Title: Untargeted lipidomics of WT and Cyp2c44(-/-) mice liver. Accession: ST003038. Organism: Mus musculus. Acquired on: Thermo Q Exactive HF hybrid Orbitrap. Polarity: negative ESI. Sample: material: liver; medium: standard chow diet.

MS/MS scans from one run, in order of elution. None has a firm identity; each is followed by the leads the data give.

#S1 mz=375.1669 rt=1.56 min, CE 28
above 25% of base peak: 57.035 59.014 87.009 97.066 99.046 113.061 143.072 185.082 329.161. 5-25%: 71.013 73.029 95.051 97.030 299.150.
Ion formula probably C17H27O9-. Confidence 0.81. The spectrum may be mixed.
Fragment ions: m/z 329.161 C16H25O7- (CH2O2 lost) | m/z 299.150 C15H23O6- (C2H4O3 lost) | m/z 185.082 C9H13O4- (C8H14O5 lost) | m/z 143.072 C7H11O3- | m/z 113.061 C6H9O2- | m/z 99.046 C5H7O2- | m/z 97.066 C6H9O- | m/z 97.030 C5H5O2- | m/z 95.051 C6H7O- | m/z 87.009 C3H3O3- | m/z 73.029 C3H5O2- | m/z 71.013 C3H3O2- | m/z 59.014 C2H3O2- | m/z 57.035 C3H5O-

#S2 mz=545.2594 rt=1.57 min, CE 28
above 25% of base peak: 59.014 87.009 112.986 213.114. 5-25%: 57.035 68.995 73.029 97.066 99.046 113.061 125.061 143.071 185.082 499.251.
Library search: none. Formula: undetermined. By mass alone: 143.071 C7H11O3-, 125.061 C7H9O2-, 113.061 C6H9O2-, 99.046 C5H7O2-, 97.066 C6H9O-, 87.009 C3H3O3-, 59.014 C2H3O2-, 57.035 C3H5O-. The spectrum may be mixed.

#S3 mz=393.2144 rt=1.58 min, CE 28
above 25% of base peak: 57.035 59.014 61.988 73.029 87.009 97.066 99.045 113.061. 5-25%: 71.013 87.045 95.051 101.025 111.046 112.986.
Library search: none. Formula candidates: C19H29N4O5-, score 0.64. Assuming C19H29N4O5-: peaks explained: 113.061 C6H9O2-, 111.046 C6H7O2-, 101.025 C4H5O3-, 99.045 C5H7O2-, 97.066 C6H9O-, 95.051 C6H7O-, 87.045 C4H7O2-, 87.009 C3H3O3-, 73.029 C3H5O2-, 71.013 C3H3O2-, 59.014 C2H3O2-, 57.035 C3H5O-. The spectrum may be mixed.

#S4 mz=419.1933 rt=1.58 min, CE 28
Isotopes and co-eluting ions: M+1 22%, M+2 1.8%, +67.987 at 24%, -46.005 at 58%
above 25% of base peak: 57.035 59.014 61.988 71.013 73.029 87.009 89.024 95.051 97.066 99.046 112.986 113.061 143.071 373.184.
Ion formula probably C19H31O10-. Confidence 0.77.
Fragment ions: m/z 143.071 C7H11O3- | m/z 113.061 C6H9O2- | m/z 99.046 C5H7O2- | m/z 97.066 C6H9O- | m/z 95.051 C6H7O- | m/z 89.024 C3H5O3- | m/z 87.009 C3H3O3- | m/z 73.029 C3H5O2- | m/z 71.013 C3H3O2- | m/z 59.014 C2H3O2- | m/z 57.035 C3H5O-

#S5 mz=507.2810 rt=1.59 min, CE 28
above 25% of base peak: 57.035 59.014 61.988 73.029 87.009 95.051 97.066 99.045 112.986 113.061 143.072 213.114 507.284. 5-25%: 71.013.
Ion formula probably C24H43O11-. Another ion of the same compound would help confirm this. Confidence 0.79. The spectrum may be mixed.
Fragment ions: m/z 507.284 C24H43O11- precursor | m/z 213.114 C11H17O4- | m/z 143.072 C7H11O3- | m/z 113.061 C6H9O2- | m/z 99.045 C5H7O2- | m/z 97.066 C6H9O- | m/z 95.051 C6H7O- | m/z 87.009 C3H3O3- | m/z 73.029 C3H5O2- | m/z 71.013 C3H3O2- | m/z 59.014 C2H3O2- | m/z 57.035 C3H5O-

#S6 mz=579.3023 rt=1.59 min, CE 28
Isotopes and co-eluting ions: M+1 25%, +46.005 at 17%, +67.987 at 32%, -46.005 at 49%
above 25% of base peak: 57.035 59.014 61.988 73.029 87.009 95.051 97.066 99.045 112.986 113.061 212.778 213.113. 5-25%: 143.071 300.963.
Ion formula probably C27H47O13-. Confidence 0.56.
Fragment ions: m/z 213.113 C11H17O4- | m/z 143.071 C7H11O3- | m/z 113.061 C6H9O2- | m/z 99.045 C5H7O2- | m/z 97.066 C6H9O- | m/z 95.051 C6H7O- | m/z 87.009 C3H3O3- | m/z 73.029 C3H5O2- | m/z 59.014 C2H3O2- | m/z 57.035 C3H5O-

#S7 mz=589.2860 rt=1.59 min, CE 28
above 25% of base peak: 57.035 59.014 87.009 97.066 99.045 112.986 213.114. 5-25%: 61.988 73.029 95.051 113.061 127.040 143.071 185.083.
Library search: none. Formula: undetermined. By mass alone: 127.040 C6H7O3-, 113.061 C6H9O2-, 99.045 C5H7O2-, 97.066 C6H9O-, 95.051 C6H7O-, 87.009 C3H3O3-, 73.029 C3H5O2-, 59.014 C2H3O2-, 57.035 C3H5O-. The spectrum may be mixed.

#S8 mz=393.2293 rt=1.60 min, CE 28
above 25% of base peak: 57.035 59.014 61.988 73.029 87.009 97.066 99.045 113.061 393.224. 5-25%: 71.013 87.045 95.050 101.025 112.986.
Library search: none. Formula: undetermined. By mass alone: 113.061 C6H9O2-, 101.025 C4H5O3-, 99.045 C5H7O2-, 97.066 C6H9O-, 95.050 C6H7O-, 87.045 C4H7O2-, 87.009 C3H3O3-, 59.014 C2H3O2-, 57.035 C3H5O-. The spectrum may be mixed.

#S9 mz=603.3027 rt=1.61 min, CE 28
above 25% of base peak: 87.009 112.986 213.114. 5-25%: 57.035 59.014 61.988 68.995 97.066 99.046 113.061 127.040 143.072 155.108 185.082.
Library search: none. Formula: undetermined. By mass alone: 155.108 C9H15O2-, 143.072 C7H11O3-, 127.040 C6H7O3-, 113.061 C6H9O2-, 99.046 C5H7O2-, 97.066 C6H9O-, 87.009 C3H3O3-, 59.014 C2H3O2-, 57.035 C3H5O-. The spectrum may be mixed.

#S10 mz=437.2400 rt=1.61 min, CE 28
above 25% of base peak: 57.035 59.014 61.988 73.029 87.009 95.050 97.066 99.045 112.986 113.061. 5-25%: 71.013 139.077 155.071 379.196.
Ion formula probably C20H37O10-. Another ion of the same compound would help confirm this. Confidence 0.77. The spectrum may be mixed.
Fragment ions: m/z 379.196 C17H31O9- (C3H6O lost) | m/z 155.071 C8H11O3- | m/z 139.077 C8H11O2- | m/z 113.061 C6H9O2- | m/z 99.045 C5H7O2- | m/z 97.066 C6H9O- | m/z 95.050 C6H7O- | m/z 87.009 C3H3O3- | m/z 73.029 C3H5O2- | m/z 71.013 C3H3O2- | m/z 59.014 C2H3O2- | m/z 57.035 C3H5O-

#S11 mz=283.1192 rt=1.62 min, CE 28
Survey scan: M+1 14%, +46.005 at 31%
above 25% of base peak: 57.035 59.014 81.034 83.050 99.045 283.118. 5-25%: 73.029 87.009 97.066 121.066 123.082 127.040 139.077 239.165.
Ion C14H19O6-, likely [M-H]- of C14H20O6; structure open. Confidence 0.88.
Fragment ions: m/z 283.118 C14H19O6- precursor | m/z 139.077 C8H11O2- (C6H8O4 lost) | m/z 127.040 C6H7O3- (C8H12O3 lost) | m/z 123.082 C8H11O- (C6H8O5 lost) | m/z 121.066 C8H9O- (C6H10O5 lost) | m/z 99.045 C5H7O2- (C9H12O4 lost) | m/z 97.066 C6H9O- (C8H10O5 lost) | m/z 87.009 C3H3O3- (C11H16O3 lost) | m/z 83.050 C5H7O- | m/z 81.034 C5H5O- | m/z 73.029 C3H5O2- | m/z 59.014 C2H3O2- | m/z 57.035 C3H5O-

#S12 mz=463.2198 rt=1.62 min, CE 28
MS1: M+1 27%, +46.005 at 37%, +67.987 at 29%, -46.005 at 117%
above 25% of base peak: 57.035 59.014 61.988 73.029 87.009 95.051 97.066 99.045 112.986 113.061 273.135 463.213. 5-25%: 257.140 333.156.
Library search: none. Formula candidates: C22H31N4O7-, score 0.32. By mass alone: 113.061 C6H9O2-, 99.045 C5H7O2-, 97.066 C6H9O-, 95.051 C6H7O-, 87.009 C3H3O3-, 59.014 C2H3O2-, 57.035 C3H5O-.

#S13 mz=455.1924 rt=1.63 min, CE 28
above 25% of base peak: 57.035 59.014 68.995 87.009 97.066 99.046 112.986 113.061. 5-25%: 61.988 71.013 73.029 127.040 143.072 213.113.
Ion formula probably C22H31O10-. This spectrum alone may not be enough to confirm it. Confidence 0.75. The spectrum may be mixed.
Fragment ions: m/z 213.113 C11H17O4- | m/z 143.072 C7H11O3- | m/z 127.040 C6H7O3- | m/z 113.061 C6H9O2- | m/z 99.046 C5H7O2- | m/z 97.066 C6H9O- | m/z 87.009 C3H3O3- | m/z 73.029 C3H5O2- | m/z 71.013 C3H3O2- | m/z 59.014 C2H3O2- | m/z 57.035 C3H5O-

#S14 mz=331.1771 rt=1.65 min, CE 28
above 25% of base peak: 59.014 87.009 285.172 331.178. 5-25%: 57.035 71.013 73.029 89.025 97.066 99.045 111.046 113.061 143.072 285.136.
Ion formula probably C16H27O7-. Confidence 0.59. The spectrum may be mixed.
Fragment ions: m/z 331.178 C16H27O7- precursor | m/z 285.172 C15H25O5- (CH2O2 lost) | m/z 285.136 C14H21O6- (C2H6O lost) | m/z 143.072 C7H11O3- (C9H16O4 lost) | m/z 113.061 C6H9O2- | m/z 111.046 C6H7O2- | m/z 99.045 C5H7O2- | m/z 97.066 C6H9O- | m/z 89.025 C3H5O3- | m/z 87.009 C3H3O3- | m/z 73.029 C3H5O2- | m/z 71.013 C3H3O2- | m/z 59.014 C2H3O2- | m/z 57.035 C3H5O-

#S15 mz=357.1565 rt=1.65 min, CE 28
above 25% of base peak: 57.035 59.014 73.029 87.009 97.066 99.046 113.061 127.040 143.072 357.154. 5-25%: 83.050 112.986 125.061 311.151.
Ion formula probably C17H25O8-. Another ion of the same compound would help confirm this. Confidence 0.78. The spectrum may be mixed.
Fragment ions: m/z 357.154 C17H25O8- precursor | m/z 311.151 C16H23O6- (CH2O2 lost) | m/z 143.072 C7H11O3- | m/z 127.040 C6H7O3- | m/z 125.061 C7H9O2- | m/z 113.061 C6H9O2- | m/z 99.046 C5H7O2- | m/z 97.066 C6H9O- | m/z 87.009 C3H3O3- | m/z 83.050 C5H7O- | m/z 73.029 C3H5O2- | m/z 59.014 C2H3O2- | m/z 57.035 C3H5O-

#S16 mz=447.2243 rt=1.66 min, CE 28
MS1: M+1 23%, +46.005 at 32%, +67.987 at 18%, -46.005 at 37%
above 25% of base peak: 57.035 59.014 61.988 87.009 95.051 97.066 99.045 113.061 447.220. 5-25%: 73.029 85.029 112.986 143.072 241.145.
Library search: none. Formula: undetermined. By mass alone: 143.072 C7H11O3-, 113.061 C6H9O2-, 99.045 C5H7O2-, 97.066 C6H9O-, 95.051 C6H7O-, 87.009 C3H3O3-, 85.029 C4H5O2-, 59.014 C2H3O2-, 57.035 C3H5O-.

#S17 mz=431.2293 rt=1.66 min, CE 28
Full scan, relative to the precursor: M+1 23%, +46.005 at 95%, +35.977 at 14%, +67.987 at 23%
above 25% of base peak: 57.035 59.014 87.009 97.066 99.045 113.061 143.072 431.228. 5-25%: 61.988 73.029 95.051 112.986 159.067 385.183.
Ion formula probably C21H35O9-. Confidence 0.82.
Fragment ions: m/z 431.228 C21H35O9- precursor | m/z 159.067 C7H11O4- | m/z 143.072 C7H11O3- | m/z 113.061 C6H9O2- | m/z 99.045 C5H7O2- | m/z 97.066 C6H9O- | m/z 95.051 C6H7O- | m/z 87.009 C3H3O3- | m/z 73.029 C3H5O2- | m/z 59.014 C2H3O2- | m/z 57.035 C3H5O-

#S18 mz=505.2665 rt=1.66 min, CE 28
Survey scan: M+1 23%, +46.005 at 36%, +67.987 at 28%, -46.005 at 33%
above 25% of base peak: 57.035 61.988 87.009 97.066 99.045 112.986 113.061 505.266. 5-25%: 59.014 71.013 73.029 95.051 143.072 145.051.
Ion formula probably C24H41O11-. Confidence 0.59.
Fragment ions: m/z 505.266 C24H41O11- precursor | m/z 145.051 C6H9O4- | m/z 143.072 C7H11O3- | m/z 113.061 C6H9O2- | m/z 99.045 C5H7O2- | m/z 97.066 C6H9O- | m/z 95.051 C6H7O- | m/z 87.009 C3H3O3- | m/z 73.029 C3H5O2- | m/z 71.013 C3H3O2- | m/z 59.014 C2H3O2- | m/z 57.035 C3H5O-

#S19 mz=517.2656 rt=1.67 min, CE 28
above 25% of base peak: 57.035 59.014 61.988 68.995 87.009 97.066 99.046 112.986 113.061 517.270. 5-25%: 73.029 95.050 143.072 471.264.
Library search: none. Formula: undetermined. By mass alone: 143.072 C7H11O3-, 113.061 C6H9O2-, 99.046 C5H7O2-, 97.066 C6H9O-, 95.050 C6H7O-, 87.009 C3H3O3-, 59.014 C2H3O2-, 57.035 C3H5O-. The spectrum may be mixed.

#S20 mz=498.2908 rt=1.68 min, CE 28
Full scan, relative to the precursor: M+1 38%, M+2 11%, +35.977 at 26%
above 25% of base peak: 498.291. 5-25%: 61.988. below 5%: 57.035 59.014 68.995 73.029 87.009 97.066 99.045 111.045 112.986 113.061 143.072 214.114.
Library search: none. Formula: undetermined. By mass alone: 143.072 C7H11O3-, 113.061 C6H9O2-, 111.045 C6H7O2-, 99.045 C5H7O2-, 97.066 C6H9O-, 87.009 C3H3O3-, 73.029 C3H5O2-, 59.014 C2H3O2-, 57.035 C3H5O-.

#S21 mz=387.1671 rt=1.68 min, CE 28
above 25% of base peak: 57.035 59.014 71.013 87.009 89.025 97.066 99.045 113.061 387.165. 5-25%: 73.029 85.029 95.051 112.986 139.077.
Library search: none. Formula candidates: C19H23N4O5-, score 0.19. By mass alone: 139.077 C8H11O2-, 113.061 C6H9O2-, 99.045 C5H7O2-, 97.066 C6H9O-, 95.051 C6H7O-, 89.025 C3H5O3-, 87.009 C3H3O3-, 85.029 C4H5O2-, 59.014 C2H3O2-, 57.035 C3H5O-. The spectrum may be mixed.

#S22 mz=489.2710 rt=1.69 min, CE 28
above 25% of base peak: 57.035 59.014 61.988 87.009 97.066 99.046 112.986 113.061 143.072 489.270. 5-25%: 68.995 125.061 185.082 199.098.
Ion formula probably C24H41O10-. Confidence 0.82. The spectrum may be mixed.
Fragment ions: m/z 489.270 C24H41O10- precursor | m/z 199.098 C10H15O4- | m/z 185.082 C9H13O4- | m/z 143.072 C7H11O3- | m/z 125.061 C7H9O2- | m/z 113.061 C6H9O2- | m/z 99.046 C5H7O2- | m/z 97.066 C6H9O- | m/z 87.009 C3H3O3- | m/z 59.014 C2H3O2- | m/z 57.035 C3H5O-

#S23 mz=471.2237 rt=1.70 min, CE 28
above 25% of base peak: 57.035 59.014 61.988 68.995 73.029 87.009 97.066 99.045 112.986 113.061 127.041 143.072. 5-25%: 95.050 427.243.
Ion formula probably C23H35O10-. Another ion of the same compound would help confirm this. Confidence 0.75. The spectrum may be mixed.
Fragment ions: m/z 143.072 C7H11O3- | m/z 127.041 C6H7O3- | m/z 113.061 C6H9O2- | m/z 99.045 C5H7O2- | m/z 97.066 C6H9O- | m/z 95.050 C6H7O- | m/z 87.009 C3H3O3- | m/z 73.029 C3H5O2- | m/z 59.014 C2H3O2- | m/z 57.035 C3H5O-

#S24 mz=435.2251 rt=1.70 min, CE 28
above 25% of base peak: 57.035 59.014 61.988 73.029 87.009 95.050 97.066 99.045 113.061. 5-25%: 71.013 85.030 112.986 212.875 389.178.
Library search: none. Formula candidates: C21H31N4O6-, score 0.20. By mass alone: 113.061 C6H9O2-, 99.045 C5H7O2-, 97.066 C6H9O-, 95.050 C6H7O-, 87.009 C3H3O3-, 85.030 C4H5O2-, 59.014 C2H3O2-, 57.035 C3H5O-. The spectrum may be mixed.

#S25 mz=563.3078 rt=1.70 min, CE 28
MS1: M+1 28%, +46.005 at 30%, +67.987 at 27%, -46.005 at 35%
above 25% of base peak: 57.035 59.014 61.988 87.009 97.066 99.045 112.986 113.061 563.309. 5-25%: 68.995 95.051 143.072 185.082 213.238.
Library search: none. Formula: undetermined. By mass alone: 143.072 C7H11O3-, 113.061 C6H9O2-, 99.045 C5H7O2-, 97.066 C6H9O-, 95.051 C6H7O-, 87.009 C3H3O3-, 59.014 C2H3O2-, 57.035 C3H5O-.

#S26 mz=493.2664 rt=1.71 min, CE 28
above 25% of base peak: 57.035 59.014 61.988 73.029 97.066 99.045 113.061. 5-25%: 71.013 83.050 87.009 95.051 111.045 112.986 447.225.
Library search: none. Formula: undetermined. By mass alone: 113.061 C6H9O2-, 111.045 C6H7O2-, 99.045 C5H7O2-, 97.066 C6H9O-, 95.051 C6H7O-, 87.009 C3H3O3-, 59.014 C2H3O2-, 57.035 C3H5O-. The spectrum may be mixed.

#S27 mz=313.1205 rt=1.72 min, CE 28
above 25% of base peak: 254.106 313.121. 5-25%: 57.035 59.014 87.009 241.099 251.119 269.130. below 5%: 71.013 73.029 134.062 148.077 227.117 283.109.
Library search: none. Formula candidates: C17H17N2O4-, score 0.43. Precursor loses CO2 to 269.130. By mass alone: 87.009 C3H3O3-, 73.029 C3H5O2-, 59.014 C2H3O2-, 57.035 C3H5O-. The spectrum may be mixed.

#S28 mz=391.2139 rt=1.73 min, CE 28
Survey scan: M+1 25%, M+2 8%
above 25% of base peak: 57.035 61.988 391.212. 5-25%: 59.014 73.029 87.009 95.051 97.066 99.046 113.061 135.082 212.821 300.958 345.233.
Ion formula probably C22H31O6-. Another ion of the same compound would help confirm this. Confidence 0.82.
Fragment ions: m/z 391.212 C22H31O6- precursor | m/z 135.082 C9H11O- | m/z 113.061 C6H9O2- | m/z 99.046 C5H7O2- | m/z 97.066 C6H9O- | m/z 95.051 C6H7O- | m/z 87.009 C3H3O3- | m/z 73.029 C3H5O2- | m/z 59.014 C2H3O2- | m/z 57.035 C3H5O-

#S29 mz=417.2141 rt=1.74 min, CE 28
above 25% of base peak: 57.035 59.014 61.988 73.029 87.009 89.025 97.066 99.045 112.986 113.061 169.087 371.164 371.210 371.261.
Ion formula probably C20H33O9-. Confidence 0.88. The spectrum may be mixed.
Fragment ions: m/z 371.210 C19H31O7- (CH2O2 lost) | m/z 169.087 C9H13O3- | m/z 113.061 C6H9O2- | m/z 99.045 C5H7O2- | m/z 97.066 C6H9O- | m/z 89.025 C3H5O3- | m/z 87.009 C3H3O3- | m/z 73.029 C3H5O2- | m/z 59.014 C2H3O2- | m/z 57.035 C3H5O-
